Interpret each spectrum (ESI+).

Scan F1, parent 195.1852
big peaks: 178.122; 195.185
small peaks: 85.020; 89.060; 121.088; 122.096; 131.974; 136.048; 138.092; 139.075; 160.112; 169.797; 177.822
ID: No formula scored well. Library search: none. Elutes at 3.5 min.

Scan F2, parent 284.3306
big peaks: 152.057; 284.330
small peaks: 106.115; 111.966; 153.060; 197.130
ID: Ion formula probably C19H42N+. Much of the strong signal is not assigned to this ion. Elutes at 3.7 min.

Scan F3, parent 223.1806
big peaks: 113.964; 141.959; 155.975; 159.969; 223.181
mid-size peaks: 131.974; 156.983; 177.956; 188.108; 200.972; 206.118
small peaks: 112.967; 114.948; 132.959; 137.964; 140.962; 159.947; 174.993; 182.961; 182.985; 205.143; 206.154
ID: Reads as inorganic or metal-containing ion. (p = 0.80). Elutes at 3.7 min.

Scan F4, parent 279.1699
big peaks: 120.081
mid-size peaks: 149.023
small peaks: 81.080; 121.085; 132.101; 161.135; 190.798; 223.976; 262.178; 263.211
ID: [M+H]+ of C15H22N2O3; a weak lead is Phenylalanylisoleucine, CCC(C)C(NC(=O)C(N)Cc1ccccc1)C(=O)O or something close to it. (p = 0.58). Elutes at 3.8 min.
Chance of each structure for C15H22N2O3 [M+H]+: Phenylalanylisoleucine, CCC(C)C(NC(=O)C(N)Cc1ccccc1)C(=O)O 0.11; H-Phe-Leu-OH, CC(C)CC(NC(=O)C(N)Cc1ccccc1)C(=O)O 0.07; none of these 0.82
Annotated peaks: 149.023 C8H5O3+ loss of C7H18N2; 132.101 C6H14NO2+ loss of C9H9NO; 120.081 C8H10N+ loss of C7H13NO3

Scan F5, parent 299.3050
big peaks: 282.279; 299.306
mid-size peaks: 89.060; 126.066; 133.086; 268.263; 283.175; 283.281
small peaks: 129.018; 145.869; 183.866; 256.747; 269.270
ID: Likely formula C18H38N2O ([M+H]+, ion C18H39N2O+). Elutes at 3.8 min.

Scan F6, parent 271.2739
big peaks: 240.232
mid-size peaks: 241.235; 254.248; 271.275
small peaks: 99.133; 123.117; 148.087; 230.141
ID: Likely formula C16H34N2O ([M+H]+, ion C16H35N2O+). (p = 0.99). Elutes at 3.9 min.
Chance of each structure for C16H34N2O [M+H]+: N-[3-(methylamino)propyl]dodecanamide, CCCCCCCCCCCC(=O)NCCCNC 0.30; N-(3-aminopropyl)-N-methyldodecanamide, CCCCCCCCCCCC(=O)N(C)CCCN 0.07; none of these 0.63
Annotated peaks: 271.275 precursor; 254.248 C16H32NO+ loss of NH3; 240.232 C15H30NO+ loss of CH5N; 123.117 C9H15+ loss of C7H20N2O

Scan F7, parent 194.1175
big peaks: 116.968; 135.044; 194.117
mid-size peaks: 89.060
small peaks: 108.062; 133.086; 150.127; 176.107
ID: Ion formula probably C11H16NO2+. (p = 0.67). Elutes at 3.9 min.
Annotated peaks: 194.117 precursor; 176.107 C11H14NO+ loss of H2O; 150.127 C10H16N+ loss of CO2; 135.044 C8H7O2+ loss of C3H9N

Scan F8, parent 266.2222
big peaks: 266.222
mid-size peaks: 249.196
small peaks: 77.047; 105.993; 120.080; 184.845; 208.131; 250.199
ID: Likely formula C15H27N3O ([M+H]+, ion C15H28N3O+). A better scan would help confirm this. (p = 0.82). Elutes at 3.9 min.
Annotated peaks: 266.222 precursor; 249.196 C15H25N2O+ loss of NH3

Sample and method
Organism: Homo sapiens
Instrument: Q Exactive
Material: sputum
Method: HILIC positive DDA Q Exactive
Clinical group: cystic fibrosis
Treatment: tobramycin
Extract: methanol, then water/methanol 4:1
Dataset: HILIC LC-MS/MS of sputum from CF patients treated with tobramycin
Keywords: Cystic fibrosis, HILIC, Sputum
